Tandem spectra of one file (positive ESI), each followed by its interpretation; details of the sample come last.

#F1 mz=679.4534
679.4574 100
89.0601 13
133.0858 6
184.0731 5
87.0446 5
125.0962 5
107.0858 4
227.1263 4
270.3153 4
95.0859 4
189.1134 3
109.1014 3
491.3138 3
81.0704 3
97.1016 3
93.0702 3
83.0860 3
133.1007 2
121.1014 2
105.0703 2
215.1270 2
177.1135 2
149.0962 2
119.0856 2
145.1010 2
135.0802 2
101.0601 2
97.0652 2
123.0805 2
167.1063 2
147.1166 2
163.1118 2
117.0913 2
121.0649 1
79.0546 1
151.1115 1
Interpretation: Small ions: 149.0962 C10H13O+, 147.1166 C11H15+, 145.1010 C11H13+, 121.1014 C9H13+, 121.0649 C8H9O+, 119.0856 C9H11+, 117.0913 C6H13O2+, 109.1014 C8H13+, 107.0858 C8H11+, 105.0703 C8H9+, 101.0601 C5H9O2+, 97.1016 C7H13+, 97.0652 C6H9O+, 95.0859 C7H11+, 93.0702 C7H9+, 89.0601 C4H9O2+, 87.0446 C4H7O2+, 83.0860 C6H11+, 81.0704 C6H9+, 79.0546 C6H7+. Often a marker: 89.0601 (polyethylene glycol unit); isomers are possible. No formula scored well. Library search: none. It comes off at 309 s.

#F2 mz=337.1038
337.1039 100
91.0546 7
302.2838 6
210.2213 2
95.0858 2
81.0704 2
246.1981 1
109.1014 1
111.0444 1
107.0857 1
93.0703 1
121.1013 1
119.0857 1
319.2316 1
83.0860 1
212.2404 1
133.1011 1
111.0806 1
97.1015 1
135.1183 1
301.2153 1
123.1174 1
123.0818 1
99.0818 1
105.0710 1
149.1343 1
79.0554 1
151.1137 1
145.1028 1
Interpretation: Best ion formula, uncertain: C18H18NaO5+. A better scan would help confirm this. It comes off at 308 s.
Peaks:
- m/z 337.1039 C18H18NaO5+ precursor
- m/z 121.1013 C9H13+
- m/z 119.0857 C9H11+
- m/z 111.0806 C7H11O+
- m/z 111.0444 C6H7O2+
- m/z 109.1014 C8H13+
- m/z 107.0857 C8H11+
- m/z 97.1015 C7H13+
- m/z 95.0858 C7H11+
- m/z 93.0703 C7H9+
- m/z 91.0546 C7H7+
- m/z 83.0860 C6H11+
- m/z 81.0704 C6H9+

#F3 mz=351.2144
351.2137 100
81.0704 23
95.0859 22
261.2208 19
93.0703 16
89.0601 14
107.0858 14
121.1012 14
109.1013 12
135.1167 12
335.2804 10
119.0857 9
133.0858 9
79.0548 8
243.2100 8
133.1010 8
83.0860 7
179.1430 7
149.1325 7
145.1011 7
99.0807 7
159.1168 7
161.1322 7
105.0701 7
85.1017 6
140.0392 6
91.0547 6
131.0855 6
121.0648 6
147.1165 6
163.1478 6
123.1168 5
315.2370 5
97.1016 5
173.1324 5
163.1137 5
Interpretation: Best ion formula, uncertain: C18H32NaO5+. It comes off at 306 s.
Peaks:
- m/z 351.2137 C18H32NaO5+ precursor
- m/z 179.1430 C12H19O+
- m/z 173.1324 C13H17+
- m/z 163.1478 C12H19+
- m/z 161.1322 C12H17+
- m/z 159.1168 C12H15+
- m/z 149.1325 C11H17+
- m/z 147.1165 C11H15+
- m/z 145.1011 C11H13+
- m/z 135.1167 C10H15+
- m/z 131.0855 C10H11+
- m/z 123.1168 C9H15+
- m/z 121.1012 C9H13+
- m/z 121.0648 C8H9O+
- m/z 119.0857 C9H11+
- m/z 109.1013 C8H13+
- m/z 107.0858 C8H11+
- m/z 105.0701 C8H9+
- m/z 99.0807 C6H11O+
- m/z 97.1016 C7H13+
- m/z 95.0859 C7H11+
- m/z 93.0703 C7H9+
- m/z 91.0547 C7H7+
- m/z 85.1017 C6H13+
- m/z 83.0860 C6H11+
- m/z 81.0704 C6H9+
- m/z 79.0548 C6H7+

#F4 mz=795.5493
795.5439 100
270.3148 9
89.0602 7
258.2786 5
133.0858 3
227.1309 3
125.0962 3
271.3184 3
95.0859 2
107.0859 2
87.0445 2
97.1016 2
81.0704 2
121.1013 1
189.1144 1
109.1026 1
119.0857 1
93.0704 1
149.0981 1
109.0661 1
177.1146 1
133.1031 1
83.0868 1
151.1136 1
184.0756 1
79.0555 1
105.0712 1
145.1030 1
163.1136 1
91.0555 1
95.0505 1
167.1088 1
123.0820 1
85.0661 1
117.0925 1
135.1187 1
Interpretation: Small ions: 121.1013 C9H13+, 119.0857 C9H11+, 107.0859 C8H11+, 97.1016 C7H13+, 95.0859 C7H11+, 93.0704 C7H9+, 89.0602 C4H9O2+, 87.0445 C4H7O2+, 81.0704 C6H9+. Often a marker: 89.0602 (polyethylene glycol unit); isomers are possible. No formula scored well. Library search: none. It comes off at 310 s.

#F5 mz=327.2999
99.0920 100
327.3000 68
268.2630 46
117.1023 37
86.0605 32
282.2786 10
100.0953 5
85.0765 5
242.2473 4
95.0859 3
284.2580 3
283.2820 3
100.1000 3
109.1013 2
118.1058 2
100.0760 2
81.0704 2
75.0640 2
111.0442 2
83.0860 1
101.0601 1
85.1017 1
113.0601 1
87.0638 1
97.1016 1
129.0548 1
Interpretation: C19H39N2O2+; most likely C19H38N2O2 as [M+H]+. No structure assigned. It comes off at 306 s.
Peaks:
- m/z 327.3000 C19H39N2O2+ precursor
- m/z 282.2786 C18H36NO+ (loss of CH3NO)
- m/z 268.2630 C17H34NO+ (loss of C2H5NO)
- m/z 117.1023 C5H13N2O+
- m/z 99.0920 C5H11N2+
- m/z 86.0605 C4H8NO+
- m/z 85.0765 C4H9N2+
Structure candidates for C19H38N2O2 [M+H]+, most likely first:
- CCCCCCCCCCCCCC(=O)NCCCCNC=O (in silico) (7%)
- CCCCCCCCCCCCCC(=O)NCCCNC(C)=O (in silico) (3%)
- CCCCCCCCCCCCCC(=O)NCCCN(C)C=O (in silico) (3%)
- other (87%)

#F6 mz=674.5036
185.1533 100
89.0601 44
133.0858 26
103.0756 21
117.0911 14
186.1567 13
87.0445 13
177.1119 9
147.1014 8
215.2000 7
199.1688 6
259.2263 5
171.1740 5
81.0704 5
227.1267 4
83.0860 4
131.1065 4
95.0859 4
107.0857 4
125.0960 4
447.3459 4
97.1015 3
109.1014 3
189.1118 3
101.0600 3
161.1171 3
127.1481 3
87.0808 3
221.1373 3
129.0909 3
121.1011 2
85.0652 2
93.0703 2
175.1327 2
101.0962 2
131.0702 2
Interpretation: Best ion formula, uncertain: C33H72NO12+. It comes off at 308 s.
Peaks:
- m/z 259.2263 C15H31O3+
- m/z 215.2000 C13H27O2+
- m/z 199.1688 C12H23O2+
- m/z 185.1533 C11H21O2+
- m/z 177.1119 C8H17O4+
- m/z 171.1740 C11H23O+
- m/z 147.1014 C7H15O3+
- m/z 117.0911 C6H13O2+
- m/z 103.0756 C5H11O2+
- m/z 89.0601 C4H9O2+
- m/z 87.0445 C4H7O2+
- m/z 83.0860 C6H11+
- m/z 81.0704 C6H9+
Structure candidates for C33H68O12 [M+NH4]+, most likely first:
- CCCCCCCCCCCOCCOCCOCCOCCOCCOCCOCCOCCOCCOCCOCCO (30%)
- CCCCCCCOCCOCCOCCOCCOCCOCCOCCOCCOCCOCCOCCOCCCC (3%)
- other (67%)

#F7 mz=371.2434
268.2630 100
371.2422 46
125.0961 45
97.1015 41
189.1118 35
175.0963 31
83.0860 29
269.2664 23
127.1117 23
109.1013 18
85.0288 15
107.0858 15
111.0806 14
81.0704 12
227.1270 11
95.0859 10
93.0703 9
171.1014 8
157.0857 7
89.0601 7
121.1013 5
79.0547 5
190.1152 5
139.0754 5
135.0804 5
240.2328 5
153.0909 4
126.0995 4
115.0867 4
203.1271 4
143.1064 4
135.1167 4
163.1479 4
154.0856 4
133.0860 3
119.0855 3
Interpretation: C20H35O6+; most likely C20H34O6 as [M+H]+. No structure assigned. It comes off at 306 s.
Peaks:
- m/z 371.2422 C20H35O6+ precursor
- m/z 227.1270 C12H19O4+
- m/z 189.1118 C9H17O4+
- m/z 175.0963 C8H15O4+
- m/z 171.1014 C9H15O3+
- m/z 157.0857 C8H13O3+
- m/z 153.0909 C9H13O2+
- m/z 139.0754 C8H11O2+
- m/z 135.0804 C9H11O+
- m/z 127.1117 C8H15O+
- m/z 125.0961 C8H13O+
- m/z 121.1013 C9H13+
- m/z 111.0806 C7H11O+
- m/z 109.1013 C8H13+
- m/z 107.0858 C8H11+
- m/z 97.1015 C7H13+
- m/z 95.0859 C7H11+
- m/z 93.0703 C7H9+
- m/z 89.0601 C4H9O2+
- m/z 85.0288 C4H5O2+
- m/z 83.0860 C6H11+
- m/z 81.0704 C6H9+
- m/z 79.0547 C6H7+

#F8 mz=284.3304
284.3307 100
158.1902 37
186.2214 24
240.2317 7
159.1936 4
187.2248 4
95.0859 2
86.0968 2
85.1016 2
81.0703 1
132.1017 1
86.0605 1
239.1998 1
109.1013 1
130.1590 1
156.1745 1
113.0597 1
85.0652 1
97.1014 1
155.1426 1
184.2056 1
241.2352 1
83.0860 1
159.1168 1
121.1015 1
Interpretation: Best ion formula, uncertain: C19H42N+. It comes off at 310 s.
Peaks:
- m/z 284.3307 C19H42N+ precursor
- m/z 186.2214 C12H28N+ (loss of C7H14)
- m/z 158.1902 C10H24N+
- m/z 86.0968 C5H12N+
- m/z 85.1016 C6H13+

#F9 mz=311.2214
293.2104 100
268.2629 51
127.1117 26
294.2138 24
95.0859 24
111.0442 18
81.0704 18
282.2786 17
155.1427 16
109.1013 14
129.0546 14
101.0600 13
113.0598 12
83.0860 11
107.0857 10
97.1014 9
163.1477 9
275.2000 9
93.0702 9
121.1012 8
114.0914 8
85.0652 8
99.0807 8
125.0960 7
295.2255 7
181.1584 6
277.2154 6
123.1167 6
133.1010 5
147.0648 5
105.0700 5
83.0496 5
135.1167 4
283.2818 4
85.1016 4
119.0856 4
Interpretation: Best ion formula, uncertain: C18H31O4+. It comes off at 307 s.
Peaks:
- m/z 293.2104 C18H29O3+ (loss of H2O)
- m/z 275.2000 C18H27O2+ (loss of 2 H2O)
- m/z 181.1584 C12H21O+
- m/z 163.1477 C12H19+
- m/z 155.1427 C10H19O+
- m/z 147.0648 C6H11O4+
- m/z 135.1167 C10H15+
- m/z 129.0546 C6H9O3+
- m/z 127.1117 C8H15O+
- m/z 125.0960 C8H13O+
- m/z 123.1167 C9H15+
- m/z 121.1012 C9H13+
- m/z 119.0856 C9H11+
- m/z 113.0598 C6H9O2+
- m/z 111.0442 C6H7O2+
- m/z 109.1013 C8H13+
- m/z 107.0857 C8H11+
- m/z 105.0700 C8H9+
- m/z 101.0600 C5H9O2+
- m/z 99.0807 C6H11O+
- m/z 97.1014 C7H13+
- m/z 95.0859 C7H11+
- m/z 93.0702 C7H9+
- m/z 85.1016 C6H13+
- m/z 85.0652 C5H9O+
- m/z 83.0860 C6H11+
- m/z 83.0496 C5H7O+
- m/z 81.0704 C6H9+

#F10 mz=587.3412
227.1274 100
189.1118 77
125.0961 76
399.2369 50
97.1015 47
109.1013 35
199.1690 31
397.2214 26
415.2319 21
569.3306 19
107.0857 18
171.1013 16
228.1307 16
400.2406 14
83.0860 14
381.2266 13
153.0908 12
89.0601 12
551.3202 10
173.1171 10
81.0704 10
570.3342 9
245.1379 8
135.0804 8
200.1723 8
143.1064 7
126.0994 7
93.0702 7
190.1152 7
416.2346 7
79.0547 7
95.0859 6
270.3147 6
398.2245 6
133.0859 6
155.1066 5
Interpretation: Best ion formula, uncertain: C30H51O11+. It comes off at 305 s.
Peaks:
- m/z 569.3306 C30H49O10+ (loss of H2O)
- m/z 551.3202 C30H47O9+ (loss of 2 H2O)
- m/z 415.2319 C21H35O8+
- m/z 399.2369 C21H35O7+
- m/z 397.2214 C21H33O7+
- m/z 381.2266 C21H33O6+
- m/z 245.1379 C12H21O5+
- m/z 227.1274 C12H19O4+
- m/z 199.1690 C12H23O2+
- m/z 189.1118 C9H17O4+
- m/z 173.1171 C9H17O3+
- m/z 171.1013 C9H15O3+
- m/z 155.1066 C9H15O2+
- m/z 153.0908 C9H13O2+
- m/z 143.1064 C8H15O2+
- m/z 135.0804 C9H11O+
- m/z 125.0961 C8H13O+
- m/z 109.1013 C8H13+
- m/z 107.0857 C8H11+
- m/z 97.1015 C7H13+
- m/z 95.0859 C7H11+
- m/z 93.0702 C7H9+
- m/z 89.0601 C4H9O2+
- m/z 83.0860 C6H11+
- m/z 81.0704 C6H9+
- m/z 79.0547 C6H7+

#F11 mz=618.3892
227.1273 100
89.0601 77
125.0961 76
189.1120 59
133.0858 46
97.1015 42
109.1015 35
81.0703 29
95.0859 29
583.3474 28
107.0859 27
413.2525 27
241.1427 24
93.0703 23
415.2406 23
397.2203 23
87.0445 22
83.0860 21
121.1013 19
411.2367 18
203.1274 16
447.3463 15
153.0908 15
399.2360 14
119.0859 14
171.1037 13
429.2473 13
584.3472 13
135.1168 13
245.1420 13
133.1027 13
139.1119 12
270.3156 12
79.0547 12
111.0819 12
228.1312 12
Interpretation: Small ions: 139.1119 C9H15O+, 135.1168 C10H15+, 121.1013 C9H13+, 119.0859 C9H11+, 109.1015 C8H13+, 107.0859 C8H11+, 97.1015 C7H13+, 95.0859 C7H11+, 93.0703 C7H9+, 89.0601 C4H9O2+, 87.0445 C4H7O2+, 83.0860 C6H11+, 81.0703 C6H9+, 79.0547 C6H7+. Often a marker: 89.0601 (polyethylene glycol unit); isomers are possible. No formula scored well. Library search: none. It comes off at 309 s.

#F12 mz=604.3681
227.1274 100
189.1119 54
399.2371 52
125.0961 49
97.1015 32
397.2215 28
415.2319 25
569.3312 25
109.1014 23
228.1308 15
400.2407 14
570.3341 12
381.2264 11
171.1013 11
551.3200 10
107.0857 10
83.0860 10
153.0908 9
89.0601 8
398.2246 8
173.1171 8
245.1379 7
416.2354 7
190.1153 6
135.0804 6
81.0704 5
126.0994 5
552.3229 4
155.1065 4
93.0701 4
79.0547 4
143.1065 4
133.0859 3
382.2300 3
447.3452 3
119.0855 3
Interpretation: Best ion formula, uncertain: C30H54NO11+. It comes off at 305 s.
Peaks:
- m/z 569.3312 C30H49O10+ (loss of H2O + NH3)
- m/z 551.3200 C30H47O9+ (loss of 2 H2O + NH3)
- m/z 415.2319 C21H35O8+
- m/z 399.2371 C21H35O7+
- m/z 397.2215 C21H33O7+
- m/z 381.2264 C21H33O6+
- m/z 245.1379 C12H21O5+
- m/z 227.1274 C12H19O4+
- m/z 189.1119 C9H17O4+
- m/z 173.1171 C9H17O3+
- m/z 171.1013 C9H15O3+
- m/z 155.1065 C9H15O2+
- m/z 153.0908 C9H13O2+
- m/z 135.0804 C9H11O+
- m/z 125.0961 C8H13O+
- m/z 109.1014 C8H13+
- m/z 107.0857 C8H11+
- m/z 97.1015 C7H13+
- m/z 89.0601 C4H9O2+
- m/z 83.0860 C6H11+
- m/z 81.0704 C6H9+

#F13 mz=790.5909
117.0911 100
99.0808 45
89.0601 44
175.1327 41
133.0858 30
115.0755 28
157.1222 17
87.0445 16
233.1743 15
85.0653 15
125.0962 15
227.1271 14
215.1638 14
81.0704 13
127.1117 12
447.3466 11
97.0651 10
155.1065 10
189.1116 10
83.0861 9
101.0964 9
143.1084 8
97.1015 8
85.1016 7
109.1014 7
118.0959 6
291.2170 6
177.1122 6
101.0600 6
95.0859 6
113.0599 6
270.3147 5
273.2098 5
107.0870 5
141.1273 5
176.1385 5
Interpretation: Best ion formula, uncertain: C39H84NO14+. A better scan would help confirm this. It comes off at 309 s.
Peaks:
- m/z 291.2170 C15H31O5+
- m/z 270.3147 C18H40N+
- m/z 233.1743 C12H25O4+
- m/z 227.1271 C12H19O4+
- m/z 215.1638 C12H23O3+
- m/z 189.1116 C9H17O4+
- m/z 177.1122 C8H17O4+
- m/z 175.1327 C9H19O3+
- m/z 157.1222 C9H17O2+
- m/z 155.1065 C9H15O2+
- m/z 141.1273 C9H17O+
- m/z 127.1117 C8H15O+
- m/z 125.0962 C8H13O+
- m/z 117.0911 C6H13O2+
- m/z 115.0755 C6H11O2+
- m/z 113.0599 C6H9O2+
- m/z 109.1014 C8H13+
- m/z 101.0964 C6H13O+
- m/z 101.0600 C5H9O2+
- m/z 99.0808 C6H11O+
- m/z 97.1015 C7H13+
- m/z 97.0651 C6H9O+
- m/z 95.0859 C7H11+
- m/z 89.0601 C4H9O2+
- m/z 87.0445 C4H7O2+
- m/z 85.1016 C6H13+
- m/z 85.0653 C5H9O+
- m/z 83.0861 C6H11+
- m/z 81.0704 C6H9+
Structure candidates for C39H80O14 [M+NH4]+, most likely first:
- CC(O)COC(C)COC(C)COC(C)COC(C)COC(C)COC(C)COC(C)COC(C)COC(C)COC(C)COC(C)COC(C)CO (47%)
- other (53%)

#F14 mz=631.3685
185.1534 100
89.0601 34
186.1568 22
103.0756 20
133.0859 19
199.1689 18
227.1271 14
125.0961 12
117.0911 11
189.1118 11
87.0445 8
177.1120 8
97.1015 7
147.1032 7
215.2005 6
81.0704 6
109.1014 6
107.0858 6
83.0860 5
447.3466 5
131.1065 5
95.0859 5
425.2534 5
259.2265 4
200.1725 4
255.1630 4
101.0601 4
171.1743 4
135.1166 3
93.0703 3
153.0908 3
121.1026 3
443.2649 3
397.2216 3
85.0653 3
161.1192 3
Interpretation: C32H55O12+; most likely C32H54O12 as [M+H]+. No structure assigned. A better scan would help confirm this. It comes off at 307 s.
Peaks:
- m/z 447.3466 C28H47O4+
- m/z 425.2534 C23H37O7+
- m/z 259.2265 C15H31O3+
- m/z 227.1271 C12H19O4+
- m/z 215.2005 C13H27O2+
- m/z 199.1689 C12H23O2+
- m/z 189.1118 C9H17O4+
- m/z 185.1534 C11H21O2+
- m/z 177.1120 C8H17O4+
- m/z 131.1065 C7H15O2+
- m/z 125.0961 C8H13O+
- m/z 117.0911 C6H13O2+
- m/z 109.1014 C8H13+
- m/z 107.0858 C8H11+
- m/z 103.0756 C5H11O2+
- m/z 97.1015 C7H13+
- m/z 95.0859 C7H11+
- m/z 89.0601 C4H9O2+
- m/z 87.0445 C4H7O2+
- m/z 83.0860 C6H11+
- m/z 81.0704 C6H9+

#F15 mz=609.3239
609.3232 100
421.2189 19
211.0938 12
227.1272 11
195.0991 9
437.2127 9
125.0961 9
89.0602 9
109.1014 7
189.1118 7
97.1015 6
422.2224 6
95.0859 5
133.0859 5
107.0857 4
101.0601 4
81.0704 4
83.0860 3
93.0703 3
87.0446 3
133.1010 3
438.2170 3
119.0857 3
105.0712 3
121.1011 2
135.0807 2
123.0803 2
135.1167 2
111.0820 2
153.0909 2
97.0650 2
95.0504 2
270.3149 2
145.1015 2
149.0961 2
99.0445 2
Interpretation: Best ion formula, uncertain: C30H50NaO11+. It comes off at 306 s.
Peaks:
- m/z 609.3232 C30H50NaO11+ precursor
- m/z 421.2189 C21H34NaO7+
- m/z 227.1272 C12H19O4+
- m/z 211.0938 C9H16NaO4+
- m/z 195.0991 C9H16NaO3+
- m/z 189.1118 C9H17O4+
- m/z 153.0909 C9H13O2+
- m/z 149.0961 C10H13O+
- m/z 145.1015 C11H13+
- m/z 135.1167 C10H15+
- m/z 135.0807 C9H11O+
- m/z 125.0961 C8H13O+
- m/z 123.0803 C8H11O+
- m/z 121.1011 C9H13+
- m/z 119.0857 C9H11+
- m/z 109.1014 C8H13+
- m/z 107.0857 C8H11+
- m/z 101.0601 C5H9O2+
- m/z 99.0445 C5H7O2+
- m/z 97.1015 C7H13+
- m/z 97.0650 C6H9O+
- m/z 95.0859 C7H11+
- m/z 93.0703 C7H9+
- m/z 89.0602 C4H9O2+
- m/z 87.0446 C4H7O2+
- m/z 83.0860 C6H11+
- m/z 81.0704 C6H9+

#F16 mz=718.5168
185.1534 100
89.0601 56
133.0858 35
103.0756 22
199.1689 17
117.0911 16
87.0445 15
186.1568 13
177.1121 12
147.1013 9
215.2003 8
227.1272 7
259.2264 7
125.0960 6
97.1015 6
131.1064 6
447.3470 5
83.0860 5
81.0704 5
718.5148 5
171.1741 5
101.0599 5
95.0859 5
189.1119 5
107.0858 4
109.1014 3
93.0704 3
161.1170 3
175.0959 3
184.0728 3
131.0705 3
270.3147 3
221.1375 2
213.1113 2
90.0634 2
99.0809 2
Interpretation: Small ions: 117.0911 C6H13O2+, 103.0756 C5H11O2+, 97.1015 C7H13+, 89.0601 C4H9O2+, 87.0445 C4H7O2+, 83.0860 C6H11+, 81.0704 C6H9+. Often a marker: 89.0601 (polyethylene glycol unit); isomers are possible. No formula scored well. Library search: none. It comes off at 307 s.

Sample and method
Source given for the study: environmental samples
MS platform: Q Exactive
Material: surface swab
Extract: 50% ethanol swab
Setting: roommates apartment
Dataset: MS Human Habitat Group 4
Tags: Room, floor, furniture, environment
